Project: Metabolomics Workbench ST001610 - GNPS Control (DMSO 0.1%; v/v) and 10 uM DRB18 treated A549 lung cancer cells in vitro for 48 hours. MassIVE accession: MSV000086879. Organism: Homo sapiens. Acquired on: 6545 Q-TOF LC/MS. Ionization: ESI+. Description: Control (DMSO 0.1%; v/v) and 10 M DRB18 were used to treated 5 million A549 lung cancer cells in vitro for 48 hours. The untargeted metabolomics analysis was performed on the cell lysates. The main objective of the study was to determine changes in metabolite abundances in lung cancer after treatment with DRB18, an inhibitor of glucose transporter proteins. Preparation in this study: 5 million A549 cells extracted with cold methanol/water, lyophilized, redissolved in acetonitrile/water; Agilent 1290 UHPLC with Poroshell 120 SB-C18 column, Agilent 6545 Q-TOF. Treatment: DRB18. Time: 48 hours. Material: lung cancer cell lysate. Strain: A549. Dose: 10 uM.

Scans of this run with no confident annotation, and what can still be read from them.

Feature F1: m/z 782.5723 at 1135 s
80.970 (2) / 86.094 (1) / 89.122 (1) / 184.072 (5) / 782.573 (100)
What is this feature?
The ion is C44H81NO8P+.

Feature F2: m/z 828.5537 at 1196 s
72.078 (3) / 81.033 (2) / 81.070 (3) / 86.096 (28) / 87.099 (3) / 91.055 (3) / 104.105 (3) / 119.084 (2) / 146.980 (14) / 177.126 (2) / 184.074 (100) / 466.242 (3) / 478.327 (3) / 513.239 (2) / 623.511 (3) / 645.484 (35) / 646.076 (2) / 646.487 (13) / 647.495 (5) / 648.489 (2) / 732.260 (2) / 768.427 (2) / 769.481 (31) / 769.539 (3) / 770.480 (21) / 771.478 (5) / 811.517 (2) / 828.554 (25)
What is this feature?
Best ion formula, uncertain: C46H80NNaO8P+. (p = 0.89)

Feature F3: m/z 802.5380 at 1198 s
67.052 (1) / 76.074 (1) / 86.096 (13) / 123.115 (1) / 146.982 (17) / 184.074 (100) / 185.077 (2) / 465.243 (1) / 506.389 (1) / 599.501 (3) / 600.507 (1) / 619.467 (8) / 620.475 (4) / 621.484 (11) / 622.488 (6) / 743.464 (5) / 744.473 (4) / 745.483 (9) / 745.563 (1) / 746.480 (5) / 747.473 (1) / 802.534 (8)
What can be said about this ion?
Likely the lipid PC 38:8 (C46H76NO8P, [M+H]+). (p = 0.88)

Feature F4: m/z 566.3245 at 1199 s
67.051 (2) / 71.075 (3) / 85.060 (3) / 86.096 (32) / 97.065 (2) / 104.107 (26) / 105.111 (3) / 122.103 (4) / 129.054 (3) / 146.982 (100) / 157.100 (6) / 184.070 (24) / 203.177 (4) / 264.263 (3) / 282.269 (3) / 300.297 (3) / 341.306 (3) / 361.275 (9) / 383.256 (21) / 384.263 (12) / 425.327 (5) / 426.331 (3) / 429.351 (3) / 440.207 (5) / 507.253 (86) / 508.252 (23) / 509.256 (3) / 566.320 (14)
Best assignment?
Likely the lipid LPC 20:4 (C28H50NO7P, [M+Na]+). (p = 0.82)

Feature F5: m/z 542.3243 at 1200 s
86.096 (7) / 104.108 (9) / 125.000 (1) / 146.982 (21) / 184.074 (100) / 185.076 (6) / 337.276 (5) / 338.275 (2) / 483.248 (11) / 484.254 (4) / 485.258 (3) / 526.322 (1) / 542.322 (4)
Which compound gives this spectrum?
Losses from the precursor: C3H9N to 483.248. Best ion formula, uncertain: C26H50NNaO7P+. Likely class: Glycerophospholipids. (p = 0.87)

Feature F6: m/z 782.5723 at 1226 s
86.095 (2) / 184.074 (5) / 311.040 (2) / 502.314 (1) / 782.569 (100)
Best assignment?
C44H81NO8P+; most likely C44H80NO8P as [M+H]+. No structure assigned. Likely class: Glycerophospholipids. This scan alone may not settle the call. (p = 0.77)

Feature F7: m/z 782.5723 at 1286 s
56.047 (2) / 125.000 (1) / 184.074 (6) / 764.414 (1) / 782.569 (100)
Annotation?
Fragment formulas: 184.074 C5H15NO4P+, 125.000 C2H6O4P+. C44H81NO8P+; most likely C44H80NO8P as [M+H]+. No structure assigned. Likely class: Glycerophospholipids. (p = 0.93)

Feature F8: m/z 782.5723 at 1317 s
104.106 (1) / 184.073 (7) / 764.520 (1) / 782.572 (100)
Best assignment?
C44H81NO8P+; most likely C44H80NO8P as [M+H]+. No structure assigned. Likely class: Glycerophospholipids. (p = 0.92)
